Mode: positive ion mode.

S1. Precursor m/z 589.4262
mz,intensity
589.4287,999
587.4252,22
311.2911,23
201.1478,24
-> Best ion formula, uncertain: C32H61O9+. This scan alone may not settle the call. RT 9.6 min.
Structure candidates for C32H60O9 [M+H]+, most likely first: C=C(C)C(=O)OCCOCCOCCOCCOCCOCCOC(=O)CCCCCCCCCCCCCCC (0.16); not listed (0.84)
Peak formulas, by exact mass: 201.1478 C11H21O3+; 311.2911 C20H39O2+

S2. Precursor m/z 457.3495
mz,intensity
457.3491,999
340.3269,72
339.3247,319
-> Best ion formula, uncertain: C24H50NaO6+. Another ion of the same compound would help confirm this. RT 9.7 min.
Peak formulas, by exact mass: 339.3247 C22H43O2+; 457.3491 precursor

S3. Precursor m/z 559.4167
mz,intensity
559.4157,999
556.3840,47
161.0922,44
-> Best ion formula, uncertain: C29H60NaO8+. This scan alone may not settle the call. RT 9.9 min.

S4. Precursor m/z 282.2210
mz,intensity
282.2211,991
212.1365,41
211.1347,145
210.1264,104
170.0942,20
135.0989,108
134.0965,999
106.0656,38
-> Tentatively N-phenyl-4-(2,4,4-trimethylpentan-2-yl)aniline, CC(C)(C)CC(C)(C)c1ccc(Nc2ccccc2)cc1 (C20H27N, [M+H]+). RT 10.0 min.
Structure candidates for C20H27N [M+H]+, most likely first: N-phenyl-4-(2,4,4-trimethylpentan-2-yl)aniline, CC(C)(C)CC(C)(C)c1ccc(Nc2ccccc2)cc1 (0.58); DBDPA, CC(C)(C)c1ccc(Nc2ccc(C(C)(C)C)cc2)cc1 (0.10); 4-(2-methylheptan-2-yl)-N-phenylaniline, CCCCCC(C)(C)c1ccc(Nc2ccccc2)cc1 (0.06); not listed (0.26)
Peak formulas, by exact mass: 134.0965 C9H12N+; 210.1264 C15H16N+ (loss of C5H12); 282.2211 precursor

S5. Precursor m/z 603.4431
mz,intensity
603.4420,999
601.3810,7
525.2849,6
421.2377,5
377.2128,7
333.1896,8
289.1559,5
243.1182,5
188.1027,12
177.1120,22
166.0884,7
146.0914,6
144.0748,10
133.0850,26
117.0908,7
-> Ion C31H64NaO9+, likely [M+Na]+ of C31H64O9; structure open. RT 10.1 min.
Structure candidates for C31H64O9 [M+Na]+, most likely first: CCCCCCCCCCCCCCCOCCOCCOCCOCCOCCOCCOCCOCCO (0.28); CCCCCCCCCCCCCOCCOCCOCCOCCOCCOCCOCCOCCOCC (0.16); CCCCCCCCCCCCOCC(C)OCC(C)OCC(C)OCCOCCOCCOCCOCCO (0.04); not listed (0.52)
Peak formulas, by exact mass: 117.0908 C6H13O2+; 333.1896 C14H30NaO7+; 377.2128 C16H34NaO8+; 421.2377 C18H38NaO9+; 603.4420 precursor

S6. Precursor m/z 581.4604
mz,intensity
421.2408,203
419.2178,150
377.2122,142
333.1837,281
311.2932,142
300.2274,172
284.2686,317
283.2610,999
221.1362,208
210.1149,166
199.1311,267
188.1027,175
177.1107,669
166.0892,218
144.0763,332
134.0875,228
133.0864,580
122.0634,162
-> Best ion formula, uncertain: C31H65O9+. RT 10.1 min.
Structure candidates for C31H64O9 [M+H]+, most likely first: CCCCCCCCCCCCCCCOCCOCCOCCOCCOCCOCCOCCOCCO (0.49); not listed (0.51)
Peak formulas, by exact mass: 199.1311 C11H19O3+; 283.2610 C18H35O2+; 311.2932 C20H39O2+

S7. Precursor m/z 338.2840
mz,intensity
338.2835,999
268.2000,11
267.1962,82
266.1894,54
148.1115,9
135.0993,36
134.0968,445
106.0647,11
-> [M+H]+ of C24H35N, probably CC(C)(C)CC(C)(C)c1ccc(Nc2ccc(C(C)(C)C)cc2)cc1. RT 11.0 min.
Structure candidates for C24H35N [M+H]+, most likely first: CC(C)(C)CC(C)(C)c1ccc(Nc2ccc(C(C)(C)C)cc2)cc1 (0.75); not listed (0.25)
Peak formulas, by exact mass: 134.0968 C9H12N+; 266.1894 C19H24N+ (loss of C5H12); 338.2835 precursor

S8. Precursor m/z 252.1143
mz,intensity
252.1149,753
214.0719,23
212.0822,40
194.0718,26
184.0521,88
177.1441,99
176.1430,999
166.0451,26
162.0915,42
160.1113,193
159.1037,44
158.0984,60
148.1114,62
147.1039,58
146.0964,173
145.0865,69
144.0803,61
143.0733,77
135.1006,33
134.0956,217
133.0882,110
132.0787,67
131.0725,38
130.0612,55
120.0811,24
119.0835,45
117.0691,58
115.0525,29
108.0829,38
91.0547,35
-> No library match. Tentative formulas, best first: C14H19ClNO+ (score 0.25, explains 79%). RT 14.2 min.

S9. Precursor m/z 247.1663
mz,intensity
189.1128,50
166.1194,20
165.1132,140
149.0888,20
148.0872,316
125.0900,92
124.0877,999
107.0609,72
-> Best ion formula, uncertain: C12H19N6+. RT 14.2 min.
Peak formulas, by exact mass: 107.0609 C6H7N2+; 124.0877 C6H10N3+; 148.0872 C8H10N3+ (loss of C4H9N3); 165.1132 C8H13N4+ (loss of C4H6N2); 189.1128 C10H13N4+ (loss of C2H6N2)

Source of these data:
Organism listed for the study: Homo sapiens
Acquired on: maXis
Preparation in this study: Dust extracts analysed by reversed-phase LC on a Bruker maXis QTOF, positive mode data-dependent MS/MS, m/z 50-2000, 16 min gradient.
Material: child mattress dust
Health: no asthma
Data set: Mattress Dust
Accession: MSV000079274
